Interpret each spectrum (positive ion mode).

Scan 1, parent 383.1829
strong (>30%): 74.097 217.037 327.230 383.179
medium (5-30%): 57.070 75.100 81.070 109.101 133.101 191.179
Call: Composition C21H28NaO5+; not identified further. Another ion of the same compound would help confirm this. Much of the strong signal is not assigned to this ion. It comes off at 8.9 min.

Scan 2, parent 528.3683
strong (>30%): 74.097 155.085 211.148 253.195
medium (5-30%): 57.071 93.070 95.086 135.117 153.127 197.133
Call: Ion formula probably C32H50NO5+. Estimated probability 0.65. It comes off at 8.8 min.

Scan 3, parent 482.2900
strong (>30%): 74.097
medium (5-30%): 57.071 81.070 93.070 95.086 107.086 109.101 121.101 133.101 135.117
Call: Low-mass fragments fit 109.101 C8H13+, 107.086 C8H11+, 95.086 C7H11+, 93.070 C7H9+. It comes off at 9.1 min.

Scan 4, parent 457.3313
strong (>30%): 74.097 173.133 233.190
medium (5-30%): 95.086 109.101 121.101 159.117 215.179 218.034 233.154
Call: Ion formula probably C29H45O4+. Estimated probability 0.81. It comes off at 8.8 min.
Possible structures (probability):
CC(C)=CCCC1=C2C(CC3(C)C2CC(O)C2C4(C)CCC(O)C(C)C4CCC23C)OC1=O as [M+H]+: 20%
16-Desacetylfusidic acid, CC(C)=CCCC(C(=O)O)=C1C(O)CC2(C)C1CC(O)C1C3(C)CCC(O)C(C)C3CCC12C as [M+H-H2O]+: 5%
other: 75%

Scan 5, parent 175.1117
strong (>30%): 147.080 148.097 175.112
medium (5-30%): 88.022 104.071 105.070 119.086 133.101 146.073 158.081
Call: Precursor loses C2H4 to 147.080. Ion formula probably C12H15O+. Estimated probability 0.86. It comes off at 9.1 min.

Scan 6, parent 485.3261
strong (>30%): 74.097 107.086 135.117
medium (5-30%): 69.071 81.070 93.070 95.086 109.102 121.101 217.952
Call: Composition C30H45O5+; not identified further. Estimated probability 0.99. It comes off at 8.8 min.

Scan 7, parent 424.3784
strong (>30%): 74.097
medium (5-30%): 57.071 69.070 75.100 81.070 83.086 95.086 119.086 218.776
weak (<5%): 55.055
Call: C26H50NO3+; most likely C26H49NO3 as [M+H]+. No structure assigned. Estimated probability 0.83. It comes off at 8.7 min.

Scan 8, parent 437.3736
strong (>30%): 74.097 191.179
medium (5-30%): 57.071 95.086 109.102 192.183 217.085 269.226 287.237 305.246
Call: Low-mass fragments fit 109.102 C8H13+, 95.086 C7H11+. It comes off at 8.8 min.

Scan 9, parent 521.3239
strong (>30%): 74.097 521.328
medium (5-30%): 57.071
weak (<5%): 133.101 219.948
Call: Ion formula probably C31H46NaO5+. Another ion of the same compound would help confirm this. Much of the strong signal is not assigned to this ion. It comes off at 8.9 min.

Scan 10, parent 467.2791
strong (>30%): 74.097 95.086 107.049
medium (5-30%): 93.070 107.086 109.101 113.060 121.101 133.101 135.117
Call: Ion formula probably C29H39O5+. Estimated probability 0.57. It comes off at 9.1 min.

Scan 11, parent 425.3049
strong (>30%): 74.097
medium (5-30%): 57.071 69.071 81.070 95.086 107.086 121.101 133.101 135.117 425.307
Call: Ion formula probably C28H41O3+. Estimated probability 0.77. It comes off at 8.8 min.

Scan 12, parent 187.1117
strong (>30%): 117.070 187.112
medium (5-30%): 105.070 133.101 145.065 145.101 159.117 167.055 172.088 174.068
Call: Precursor loses CO to 159.117, C2H2O to 145.101, C3H6 to 145.065. Ion formula probably C13H15O+. Possibly formed in the source. Estimated probability 0.78. It comes off at 8.9 min.

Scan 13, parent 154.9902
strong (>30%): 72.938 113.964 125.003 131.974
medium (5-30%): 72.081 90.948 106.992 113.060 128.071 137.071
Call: Likely iron adduct ion: FeC4H7N2O+. Estimated probability 0.90. It comes off at 9.1 min.

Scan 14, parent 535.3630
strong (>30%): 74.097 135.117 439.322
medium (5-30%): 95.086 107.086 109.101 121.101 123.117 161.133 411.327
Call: C31H51O7+; most likely C31H50O7 as [M+H]+. No structure assigned. Estimated probability 0.83. It comes off at 9.1 min.

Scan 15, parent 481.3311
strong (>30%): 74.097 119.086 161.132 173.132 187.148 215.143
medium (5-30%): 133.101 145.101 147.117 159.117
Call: Ion formula probably C31H45O4+. Estimated probability 0.76. It comes off at 8.9 min.

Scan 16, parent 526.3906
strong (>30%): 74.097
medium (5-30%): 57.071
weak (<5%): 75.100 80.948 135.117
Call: Ion formula probably C33H52NO4+. Estimated probability 0.63. It comes off at 9.0 min.

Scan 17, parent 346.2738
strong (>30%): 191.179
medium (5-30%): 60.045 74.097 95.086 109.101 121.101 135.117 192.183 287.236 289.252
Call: Ion formula probably C22H36NO2+. Estimated probability 0.79. It comes off at 9.1 min.

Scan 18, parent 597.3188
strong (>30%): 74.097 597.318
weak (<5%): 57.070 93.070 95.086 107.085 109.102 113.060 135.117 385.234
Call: Low-mass fragments fit 113.060 C6H9O2+, 109.102 C8H13+, 107.085 C8H11+, 95.086 C7H11+, 93.070 C7H9+. It comes off at 9.0 min.

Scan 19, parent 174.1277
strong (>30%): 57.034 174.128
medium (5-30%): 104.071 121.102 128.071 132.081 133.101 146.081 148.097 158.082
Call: Precursor loses C3H6 to 132.081. Ion formula probably C12H16N+. It comes off at 8.9 min.

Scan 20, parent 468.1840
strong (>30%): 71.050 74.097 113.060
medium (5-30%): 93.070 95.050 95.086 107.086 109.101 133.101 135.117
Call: Low-mass fragments fit 113.060 C6H9O2+, 109.101 C8H13+, 107.086 C8H11+, 95.086 C7H11+, 95.050 C6H7O+, 93.070 C7H9+. It comes off at 9.0 min.

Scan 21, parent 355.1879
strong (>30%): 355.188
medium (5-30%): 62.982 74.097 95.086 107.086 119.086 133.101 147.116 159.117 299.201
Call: Ion formula probably C20H28NaO4+. Estimated probability 0.57. It comes off at 9.0 min.

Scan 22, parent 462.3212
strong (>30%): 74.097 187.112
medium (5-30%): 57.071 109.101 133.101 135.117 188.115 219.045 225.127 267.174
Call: Ion formula probably C27H44NO5+. Estimated probability 0.60. It comes off at 8.8 min.

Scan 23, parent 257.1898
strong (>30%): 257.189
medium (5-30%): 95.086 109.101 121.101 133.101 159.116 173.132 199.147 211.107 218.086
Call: Ion formula probably C18H25O+. Estimated probability 0.88. It comes off at 8.9 min.
Possible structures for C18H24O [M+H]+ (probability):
C=C(C)C1=CC(=C(C)C)C2C1C(=O)CC21CCCC1: 14%
CC(C=CC=C(C)C=CC1=C(C)CCCC1)=CC=O: 7%
C=C(C)C1CC(=O)C2(C)CC=CCC2C12CC=CC2: 4%
other: 75%

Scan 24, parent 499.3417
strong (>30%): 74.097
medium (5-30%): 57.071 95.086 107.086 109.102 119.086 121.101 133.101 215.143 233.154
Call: C31H47O5+; most likely C31H46O5 as [M+H]+. No structure assigned. Much of the strong signal is not assigned to this ion. It comes off at 8.9 min.

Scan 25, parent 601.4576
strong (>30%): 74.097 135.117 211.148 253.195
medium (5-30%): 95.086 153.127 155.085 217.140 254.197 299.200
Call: Low-mass fragments fit 155.085 C12H11+, 153.127 C10H17O+, 95.086 C7H11+. It comes off at 8.9 min.

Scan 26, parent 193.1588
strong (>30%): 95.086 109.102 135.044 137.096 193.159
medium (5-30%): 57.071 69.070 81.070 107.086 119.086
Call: Precursor loses C4H8 to 137.096. C13H21O+; most likely C13H20O as [M+H]+. No structure assigned. Estimated probability 0.80. It comes off at 8.7 min.

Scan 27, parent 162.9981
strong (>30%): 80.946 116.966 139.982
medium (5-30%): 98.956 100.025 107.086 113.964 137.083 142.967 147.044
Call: Likely inorganic or metal-containing ion. Estimated probability 0.80. It comes off at 8.8 min.

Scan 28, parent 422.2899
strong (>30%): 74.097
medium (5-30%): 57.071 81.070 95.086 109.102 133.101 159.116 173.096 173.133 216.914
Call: Ion formula probably C24H40NO5+. Estimated probability 0.87. It comes off at 9.0 min.

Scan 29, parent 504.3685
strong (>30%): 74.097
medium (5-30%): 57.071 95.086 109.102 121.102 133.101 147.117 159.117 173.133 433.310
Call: Ion formula probably C30H50NO5+. Estimated probability 0.59. It comes off at 9.0 min.

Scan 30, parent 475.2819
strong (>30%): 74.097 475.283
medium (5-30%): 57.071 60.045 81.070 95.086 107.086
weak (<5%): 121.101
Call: Low-mass fragments fit 107.086 C8H11+, 95.086 C7H11+, 81.070 C6H9+. It comes off at 9.0 min.

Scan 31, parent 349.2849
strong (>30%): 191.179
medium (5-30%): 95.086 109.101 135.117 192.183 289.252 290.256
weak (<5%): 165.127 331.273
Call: Ion formula probably C21H37N2O2+. Estimated probability 0.87. It comes off at 9.1 min.

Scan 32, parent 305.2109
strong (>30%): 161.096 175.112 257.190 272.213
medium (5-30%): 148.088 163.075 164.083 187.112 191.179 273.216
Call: C19H29O3+; most likely C19H28O3 as [M+H]+. No structure assigned. Estimated probability 0.85. It comes off at 9.1 min.

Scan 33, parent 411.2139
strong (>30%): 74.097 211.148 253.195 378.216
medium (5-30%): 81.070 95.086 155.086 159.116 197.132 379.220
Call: Ion formula probably C23H32NaO5+. The call may need more than this one scan. Estimated probability 0.57. It comes off at 8.8 min.

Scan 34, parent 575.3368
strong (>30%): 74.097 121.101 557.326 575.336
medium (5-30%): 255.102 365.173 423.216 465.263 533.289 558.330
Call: Unknown. It comes off at 8.9 min.

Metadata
Source given for the study: environmental samples
Instrument: Q Exactive HF
Preparation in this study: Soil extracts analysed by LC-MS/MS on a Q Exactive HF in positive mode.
Sample: setting: forest; method: positive mode LC-MS/MS, Q Exactive HF; material: forest soil
Study: Tuebingen Forest Soil Meta-Metabolome
